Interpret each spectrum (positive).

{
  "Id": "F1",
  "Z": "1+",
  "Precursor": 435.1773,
  "peaks": {"136.0759": [62, "C8H10NO+"], "204.0659": [23, "C11H10NO3+"], "205.0694": 22, "255.1131": [15, "C15H15N2O2+"], "259.1081": [50, "C14H15N2O3+"], "265.0974": 14, "280.0842": 15, "283.1079": [24, "C16H15N2O3+"], "287.1028": [16, "C15H15N2O4+"], "293.0921": 16, "311.1026": 94, "315.1338": [36, "C17H19N2O4+"], "325.1183": [15, "C18H17N2O4+"], "339.0982": [72, "C18H15N2O5+ (loss of C3H12O3)"], "343.1295": [49, "C18H19N2O5+ (loss of C3H8O3)"], "353.1139": [14, "C19H17N2O5+ (loss of C2H10O3)"], "371.1244": [100, "C19H19N2O6+ (loss of C2H8O2)"], "403.1505": [67, "C20H23N2O7+ (loss of CH4O)"]}
}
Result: Ion C21H27N2O8+, likely [M+H]+ of C21H26N2O8; structure open. Estimated probability 0.81. tR 3.0 min.

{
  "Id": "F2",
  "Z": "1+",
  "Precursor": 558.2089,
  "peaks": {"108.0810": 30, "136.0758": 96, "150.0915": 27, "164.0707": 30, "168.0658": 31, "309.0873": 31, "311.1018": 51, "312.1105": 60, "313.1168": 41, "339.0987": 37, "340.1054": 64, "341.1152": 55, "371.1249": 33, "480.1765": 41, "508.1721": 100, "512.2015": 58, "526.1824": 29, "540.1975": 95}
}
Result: Precursor loses H2O to 540.1975, CH4O to 526.1824, CH2O2 to 512.2015. Tentative formulas, best first: C27H32N3O10+, score 0.65. The first would be C27H31N3O10 as [M+H]+. Assuming C27H32N3O10+: peaks explained: 540.1975 C27H30N3O9+, 526.1824 C26H28N3O9+, 512.2015 C26H30N3O8+, 508.1721 C26H26N3O8+, 480.1765 C25H26N3O7+, 371.1249 C19H19N2O6+, 339.0987 C18H15N2O5+, 311.1018 C17H15N2O4+, 309.0873 C17H13N2O4+, 168.0658 C8H10NO3+, 164.0707 C9H10NO2+, 150.0915 C9H12NO+, 136.0758 C8H10NO+, 108.0810 C7H10N+. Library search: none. tR 2.8 min.

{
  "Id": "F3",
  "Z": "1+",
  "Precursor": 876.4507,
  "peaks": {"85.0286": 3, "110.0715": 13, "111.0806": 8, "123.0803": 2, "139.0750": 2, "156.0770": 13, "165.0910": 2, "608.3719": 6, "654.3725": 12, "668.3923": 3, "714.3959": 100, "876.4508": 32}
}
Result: Precursor loses C6H10O5 to 714.3959. Low-mass fragments fit 156.0770 C6H10N3O2+, 111.0806 C7H11O+. No formula scored well. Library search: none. tR 2.7 min.

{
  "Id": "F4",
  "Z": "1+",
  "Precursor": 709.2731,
  "peaks": {"136.0759": 2, "166.0865": 3, "172.0395": [14, "C10H6NO2+"], "190.0501": 2, "204.0659": [100, "C11H10NO3+"], "230.1052": 3, "258.0999": 3, "271.1079": 3, "272.1156": 4, "287.1026": 4, "297.1234": 2, "300.1105": 8, "318.1214": [10, "C16H18N2O5+•"], "325.1186": [16, "C18H17N2O4+"], "343.1293": 2, "357.1451": [10, "C19H21N2O5+"]}
}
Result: Best ion formula, uncertain: C35H41N4O12+. Estimated probability 0.58. tR 2.9 min.
Chance of each structure for C35H40N4O12 [M+H]+: COC(=O)C1C(=O)c2c([nH]c(Cc3[nH]c(C=O)c(C)c3CCO)c2C)C1c1[nH]c(CC2NC(=O)C(C(O)CO)=C2C(=O)O)c(C)c1CCC(=O)O (in silico): 12%; something else: 88%

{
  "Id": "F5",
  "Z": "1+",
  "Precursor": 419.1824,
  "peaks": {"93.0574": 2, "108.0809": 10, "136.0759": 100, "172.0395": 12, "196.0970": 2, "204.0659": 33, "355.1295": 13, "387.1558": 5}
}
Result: Low-mass fragments fit 136.0759 C8H10NO+, 108.0809 C7H10N+. Tentative formulas, best first: C21H27N2O7+, score 0.44. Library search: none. tR 3.0 min.

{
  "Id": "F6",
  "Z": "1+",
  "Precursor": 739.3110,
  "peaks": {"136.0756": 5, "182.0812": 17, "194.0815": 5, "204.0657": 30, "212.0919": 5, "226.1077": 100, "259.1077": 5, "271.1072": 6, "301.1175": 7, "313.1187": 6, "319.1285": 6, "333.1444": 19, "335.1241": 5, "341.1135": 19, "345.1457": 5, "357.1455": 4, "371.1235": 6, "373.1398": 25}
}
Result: Low-mass fragments fit 136.0756 C8H10NO+. Tentative formulas, best first: C31H51N2O18+, score 0.10. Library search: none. tR 2.7 min.

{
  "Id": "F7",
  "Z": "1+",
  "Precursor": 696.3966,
  "peaks": {"95.0492": [40, "C6H7O+"], "111.0806": [61, "C7H11O+"], "113.0598": [33, "C6H9O2+"], "123.0807": [29, "C8H11O+"], "135.0805": [49, "C9H11O+"], "139.0755": [29, "C8H11O2+"], "149.0963": [34, "C10H13O+"], "161.0960": [24, "C11H13O+"], "166.0867": [25, "C9H12NO2+"], "175.1118": [26, "C12H15O+"], "189.1280": [26, "C13H17O+"], "203.1431": [24, "C14H19O+"], "241.1595": [24, "C17H21O+"], "463.2850": 61, "481.2953": 100, "499.3073": [62, "C30H43O6+"], "595.3270": [22, "C35H47O8+"], "625.3386": [33, "C36H49O9+ (loss of H9NO3)"]}
}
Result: The ion is C36H58NO12+. Estimated probability 1.00. tR 2.9 min.

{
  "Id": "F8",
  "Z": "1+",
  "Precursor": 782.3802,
  "peaks": {"97.0649": [14, "C6H9O+"], "107.0857": [5, "C8H11+"], "111.0806": [15, "C7H11O+"], "122.0272": [5, "C3H8NO2S+"], "135.0804": [6, "C9H11O+"], "139.0755": [14, "C8H11O2+"], "145.1015": [6, "C11H13+"], "165.0911": [5, "C10H13O2+"], "174.0584": [13, "C7H12NO2S+"], "175.1124": [8, "C12H15O+"], "187.1115": [5, "C13H15O+"], "189.1277": [9, "C13H17O+"], "325.2157": [5, "C22H29O2+"], "367.2275": [5, "C24H31O3+"], "463.2854": [6, "C30H39O4+"], "481.2978": [13, "C27H45O5S+"], "602.3136": [9, "C33H48NO7S+"], "620.3259": [100, "C33H50NO8S+"]}
}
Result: Ion C39H60NO13S+, likely [M+H]+ of C39H59NO13S; structure open. Estimated probability 0.81. tR 2.9 min.

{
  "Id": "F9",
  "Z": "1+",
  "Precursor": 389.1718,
  "peaks": {"166.0865": 3, "172.0395": [23, "C10H6NO2+"], "204.0658": [100, "C11H10NO3+"], "357.1450": [16, "C19H21N2O5+ (loss of CH4O)"]}
}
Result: Ion C20H25N2O6+, likely [M+H]+ of C20H24N2O6; structure open. Estimated probability 0.74. tR 3.0 min.

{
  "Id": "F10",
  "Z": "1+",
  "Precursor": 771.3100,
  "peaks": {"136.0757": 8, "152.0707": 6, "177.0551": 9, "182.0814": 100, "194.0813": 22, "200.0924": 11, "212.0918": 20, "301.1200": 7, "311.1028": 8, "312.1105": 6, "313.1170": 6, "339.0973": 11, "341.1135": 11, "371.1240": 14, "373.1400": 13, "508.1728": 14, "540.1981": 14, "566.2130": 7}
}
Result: Low-mass fragments fit 152.0707 C8H10NO2+, 136.0757 C8H10NO+. No formula scored well. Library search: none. tR 2.8 min.

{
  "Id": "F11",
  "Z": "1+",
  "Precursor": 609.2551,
  "peaks": {"91.0543": 4, "119.0493": [8, "C8H7O+"], "121.0649": 4, "147.0441": [10, "C9H7O2+"], "175.0392": [42, "C10H7O3+"], "205.1227": 2, "207.0654": [100, "C11H11O4+"], "351.1076": [5, "C17H19O8+"], "369.1186": [6, "C17H21O9+"]}
}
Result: Ion C30H41O13+, likely [M+H]+ of C30H40O13; structure open. Estimated probability 0.76. tR 2.9 min.

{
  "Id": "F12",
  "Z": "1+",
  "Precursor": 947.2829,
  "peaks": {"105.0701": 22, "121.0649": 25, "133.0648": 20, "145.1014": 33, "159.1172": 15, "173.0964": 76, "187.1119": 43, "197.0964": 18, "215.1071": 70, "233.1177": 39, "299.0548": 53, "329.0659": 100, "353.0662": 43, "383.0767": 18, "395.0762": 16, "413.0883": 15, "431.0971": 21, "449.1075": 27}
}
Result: Low-mass fragments fit 159.1172 C12H15+, 145.1014 C11H13+, 121.0649 C8H9O+, 105.0701 C8H9+. No formula scored well. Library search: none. tR 3.0 min.

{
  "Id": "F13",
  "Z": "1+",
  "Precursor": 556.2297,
  "peaks": {"110.0965": [21, "C7H12N+"], "120.0807": [18, "C8H10N+"], "124.0759": [18, "C7H10NO+"], "138.0913": [39, "C8H12NO+"], "166.0864": [100, "C9H12NO2+"], "172.0395": [17, "C10H6NO2+"], "190.0499": [18, "C10H8NO3+"], "204.0657": [91, "C11H10NO3+"], "321.0872": [42, "C18H13N2O4+"], "325.1184": [66, "C18H17N2O4+"], "327.1341": [17, "C18H19N2O4+"], "341.1131": [29, "C18H17N2O5+"], "343.1295": [17, "C18H19N2O5+"], "353.1137": [48, "C19H17N2O5+"], "359.1231": [22, "C18H19N2O6+"], "474.1680": 17, "506.1928": [37, "C27H28N3O7+ (loss of CH6O2)"], "524.2028": [33, "C27H30N3O8+ (loss of CH4O)"]}
}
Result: Ion C28H34N3O9+, likely [M+H]+ of C28H33N3O9; structure open. Estimated probability 0.81. tR 2.7 min.

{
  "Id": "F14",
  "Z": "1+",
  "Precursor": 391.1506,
  "peaks": {"96.0809": [15, "C6H10N+"], "110.0968": [26, "C7H12N+"], "120.0811": [17, "C8H10N+"], "136.0757": [47, "C8H10NO+"], "138.0915": [49, "C8H12NO+"], "149.0237": [49, "C8H5O3+"], "152.0707": [17, "C8H10NO2+"], "162.0553": [33, "C9H8NO2+"], "166.0865": [89, "C9H12NO2+"], "172.0405": 20, "188.0345": [18, "C10H6NO3+"], "189.0426": [16, "C10H7NO3+•"], "204.0658": [95, "C11H10NO3+"], "220.0607": [14, "C11H10NO4+"], "271.1078": [17, "C15H15N2O3+"], "300.1105": [100, "C16H16N2O4+•"], "314.1276": [19, "C17H18N2O4+•"], "342.1222": [55, "C18H18N2O5+•"]}
}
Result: Best ion formula, uncertain: C19H23N2O7+. Another ion of the same compound would help confirm this. Estimated probability 0.61. tR 2.9 min.

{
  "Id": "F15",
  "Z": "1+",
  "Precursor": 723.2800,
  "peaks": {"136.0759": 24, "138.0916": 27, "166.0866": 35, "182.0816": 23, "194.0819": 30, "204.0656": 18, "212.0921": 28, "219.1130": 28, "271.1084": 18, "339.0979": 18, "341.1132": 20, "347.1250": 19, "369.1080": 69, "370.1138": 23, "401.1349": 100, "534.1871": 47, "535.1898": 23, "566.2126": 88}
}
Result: Low-mass fragments fit 138.0916 C8H12NO+, 136.0759 C8H10NO+. No formula scored well. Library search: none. tR 2.9 min.

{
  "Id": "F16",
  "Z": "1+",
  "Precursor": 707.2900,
  "peaks": {"136.0760": [18, "C8H10NO+"], "138.0915": [14, "C8H12NO+"], "166.0867": [21, "C9H12NO2+"], "309.1232": [25, "C18H17N2O3+"], "327.1343": [21, "C18H19N2O4+"], "337.1181": [12, "C19H17N2O4+"], "339.0978": [18, "C18H15N2O5+"], "353.1137": [100, "C19H17N2O5+"], "354.1217": [22, "C19H18N2O5+•"], "355.1294": [40, "C19H19N2O5+"], "371.1244": [79, "C19H19N2O6+"], "385.1398": [25, "C20H21N2O6+"], "474.1650": [24, "C26H24N3O6+"], "490.1981": [23, "C27H28N3O6+"], "492.1743": [18, "C23H28N2O10+•"], "510.1877": [52, "C26H28N3O8+"], "518.1927": [49, "C28H28N3O7+"], "550.2192": [94, "C29H32N3O8+"]}
}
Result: Best ion formula, uncertain: C36H43N4O11+. This scan alone may not settle the call. Estimated probability 0.71. tR 3.0 min.

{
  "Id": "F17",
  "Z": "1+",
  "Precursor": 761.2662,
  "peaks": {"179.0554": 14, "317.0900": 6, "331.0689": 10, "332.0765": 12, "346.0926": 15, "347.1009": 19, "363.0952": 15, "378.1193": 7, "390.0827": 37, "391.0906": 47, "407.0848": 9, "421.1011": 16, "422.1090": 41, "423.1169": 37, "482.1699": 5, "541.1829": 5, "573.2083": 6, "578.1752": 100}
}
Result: The ion is C37H45O17+. This scan alone may not settle the call. tR 2.9 min.

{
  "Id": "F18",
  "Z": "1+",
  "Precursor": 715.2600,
  "peaks": {"147.0440": 3, "179.0553": [24, "C6H11O6+"], "226.0475": 3, "299.0971": 2, "321.1211": 12, "327.0961": 17, "341.1111": [84, "C16H18N2NaO5+"], "358.1129": [23, "C15H20NO9+"], "359.1222": 85, "361.0793": 9, "379.1262": 17, "380.1350": [100, "C18H22NO8+"], "381.1446": 6, "683.2281": 8, "715.2595": [10, "C35H40N4NaO11+ (precursor)"]}
}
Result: Best ion formula, uncertain: C35H40N4NaO11+. Estimated probability 0.57. tR 2.8 min.

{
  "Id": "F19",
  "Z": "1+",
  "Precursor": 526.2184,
  "peaks": {"110.0966": [25, "C7H12N+"], "120.0809": [18, "C8H10N+"], "138.0915": [63, "C8H12NO+"], "166.0866": [100, "C9H12NO2+"], "190.0501": [22, "C10H8NO3+"], "204.0663": [19, "C11H10NO3+"], "297.1234": [23, "C17H17N2O3+"], "301.1177": [32, "C16H17N2O4+"], "313.1179": [24, "C17H17N2O4+"], "323.1027": [88, "C18H15N2O4+"], "325.1185": [94, "C18H17N2O4+"], "329.1133": [40, "C17H17N2O5+"], "341.1144": [18, "C18H17N2O5+"], "343.1277": [22, "C18H19N2O5+"], "361.1403": [52, "C18H21N2O6+"], "476.1830": [19, "C26H26N3O6+ (loss of CH6O2)"], "494.1932": [46, "C26H28N3O7+ (loss of CH4O)"], "508.2082": [56, "C27H30N3O7+ (loss of H2O)"]}
}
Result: Ion C27H32N3O8+, likely [M+H]+ of C27H31N3O8; structure open. Estimated probability 0.86. tR 2.9 min.

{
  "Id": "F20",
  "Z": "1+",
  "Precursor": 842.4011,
  "peaks": {"97.0650": [9, "C6H9O+"], "111.0806": [64, "C7H11O+"], "123.0804": [15, "C8H11O+"], "139.0755": [21, "C8H11O2+"], "165.0911": [16, "C10H13O2+"], "174.0586": [16, "C7H12NO2S+"], "187.1120": [9, "C13H15O+"], "189.1275": [12, "C13H17O+"], "323.2015": [10, "C22H27O2+"], "369.2067": [21, "C23H29O4+"], "387.2173": [20, "C23H31O5+"], "463.2845": [9, "C30H39O4+"], "481.2954": [54, "C30H41O5+"], "499.3060": [100, "C30H43O6+"], "602.3153": 18, "620.3270": 9, "661.3592": 18, "680.3469": [11, "C35H54NO10S+"]}
}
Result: Best ion formula, uncertain: C41H64NO15S+. Estimated probability 0.69. tR 3.0 min.

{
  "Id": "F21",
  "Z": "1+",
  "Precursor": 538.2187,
  "peaks": {"96.0809": [10, "C6H10N+"], "108.0807": [10, "C7H10N+"], "110.0965": [17, "C7H12N+"], "120.0811": [13, "C8H10N+"], "136.0759": [11, "C8H10NO+"], "138.0914": [52, "C8H12NO+"], "166.0865": [100, "C9H12NO2+"], "172.0398": [22, "C10H6NO2+"], "190.0502": [12, "C10H8NO3+"], "204.0658": [17, "C11H10NO3+"], "293.0920": [17, "C17H13N2O3+"], "325.1169": [23, "C18H17N2O4+"], "341.1133": [37, "C18H17N2O5+"], "353.1120": [31, "C19H17N2O5+"], "465.1892": 13, "478.1984": [15, "C26H28N3O6+ (loss of C2H4O2)"], "488.1813": [13, "C27H26N3O6+ (loss of CH6O2)"], "506.1938": [85, "C27H28N3O7+ (loss of CH4O)"]}
}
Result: Ion C28H32N3O8+, likely [M+H]+ of C28H31N3O8; structure open. Estimated probability 0.82. tR 2.8 min.

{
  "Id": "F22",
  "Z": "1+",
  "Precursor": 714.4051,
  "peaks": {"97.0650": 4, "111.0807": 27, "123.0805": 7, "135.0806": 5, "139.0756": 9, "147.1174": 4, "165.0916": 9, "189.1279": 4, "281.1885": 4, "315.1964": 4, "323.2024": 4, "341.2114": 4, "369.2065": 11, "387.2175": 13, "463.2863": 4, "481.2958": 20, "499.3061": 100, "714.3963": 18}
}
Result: The ion is C36H60NO13+. Some main peaks are unassigned, so the spectrum may be mixed. tR 3.0 min.

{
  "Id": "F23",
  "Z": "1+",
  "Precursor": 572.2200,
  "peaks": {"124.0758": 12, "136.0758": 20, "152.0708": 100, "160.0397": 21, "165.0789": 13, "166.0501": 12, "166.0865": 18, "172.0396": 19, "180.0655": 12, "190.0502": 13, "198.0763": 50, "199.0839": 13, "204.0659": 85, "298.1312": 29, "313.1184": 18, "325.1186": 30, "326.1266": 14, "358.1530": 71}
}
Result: Low-mass fragments fit 152.0708 C8H10NO2+, 136.0758 C8H10NO+, 124.0758 C7H10NO+. No formula scored well. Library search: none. tR 3.0 min.

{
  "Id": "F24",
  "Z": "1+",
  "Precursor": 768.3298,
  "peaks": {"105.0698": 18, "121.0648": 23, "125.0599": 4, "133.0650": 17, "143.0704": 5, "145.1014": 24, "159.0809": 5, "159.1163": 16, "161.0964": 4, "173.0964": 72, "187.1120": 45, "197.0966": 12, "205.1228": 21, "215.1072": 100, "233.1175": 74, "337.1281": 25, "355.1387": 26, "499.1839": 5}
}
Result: Low-mass fragments fit 159.1163 C12H15+, 145.1014 C11H13+, 143.0704 C7H11O3+, 121.0648 C8H9O+, 105.0698 C8H9+. No formula scored well. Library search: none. tR 3.0 min.

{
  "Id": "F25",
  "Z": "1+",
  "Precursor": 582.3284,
  "peaks": {"107.0857": [6, "C8H11+"], "135.0809": [7, "C9H11O+"], "137.0963": [9, "C9H13O+"], "147.1168": [7, "C11H15+"], "163.0391": [7, "C9H7O3+"], "175.1119": [8, "C12H15O+"], "179.1070": [15, "C11H15O2+"], "189.1266": [5, "C13H17O+"], "223.1489": [8, "C17H19+"], "291.1747": [6, "C21H23O+"], "307.2066": [20, "C22H27O+"], "325.2156": [36, "C22H29O2+"], "341.2113": [17, "C22H29O3+"], "343.2281": [34, "C22H31O3+"], "349.2143": 6, "367.2269": 46, "385.2379": [100, "C24H33O4+"], "403.2495": [19, "C24H35O5+"]}
}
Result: [M+NH4]+ of C30H44O10; a weak lead is CC(=O)C1C(O)CC2(C)C3CC=C4C(CC(OC5OC(CO)C(O)C(O)C5O)C(=O)C4(C)C)C3(C)C(=O)CC12C or something close to it. Class: Steroids and steroid derivatives. Estimated probability 0.51. tR 3.0 min.
Chance of each structure for C30H44O10 [M+NH4]+: CC(=O)C1C(O)CC2(C)C3CC=C4C(CC(OC5OC(CO)C(O)C(O)C5O)C(=O)C4(C)C)C3(C)C(=O)CC12C: 39%; something else: 61%

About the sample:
Sample origin: Cucumis melo
Acquired on: q-exactive
Material: leaf
Time: 45 days plant
Treatment: untreated seeds (control)
Data set: Bacterized plants 2 - control and 3610
MassIVE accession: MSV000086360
